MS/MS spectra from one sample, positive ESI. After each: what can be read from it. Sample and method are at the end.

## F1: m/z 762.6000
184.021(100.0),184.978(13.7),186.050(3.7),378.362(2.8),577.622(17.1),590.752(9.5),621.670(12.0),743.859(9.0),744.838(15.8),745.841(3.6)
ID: Best ion formula, uncertain: C42H85NO8P+. Elutes at 3964 s.

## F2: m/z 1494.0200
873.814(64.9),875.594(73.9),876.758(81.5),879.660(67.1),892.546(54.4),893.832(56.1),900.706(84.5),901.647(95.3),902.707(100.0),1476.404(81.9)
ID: Best ion formula, uncertain: C83H148NO17P2+. The selected precursor is its M+1 isotope peak. Elutes at 3904 s.

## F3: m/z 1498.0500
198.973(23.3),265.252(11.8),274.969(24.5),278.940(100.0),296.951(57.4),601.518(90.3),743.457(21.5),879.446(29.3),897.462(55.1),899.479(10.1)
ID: Formula: undetermined. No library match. Elutes at 3966 s.

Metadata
Organism: Homo sapiens
Instrument: LTQ Orbitrap Velos
Time: 48 h
Material: primary lung fibroblasts
Method: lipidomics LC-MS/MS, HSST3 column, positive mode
Treatment: icMERS-CoV infection
Title: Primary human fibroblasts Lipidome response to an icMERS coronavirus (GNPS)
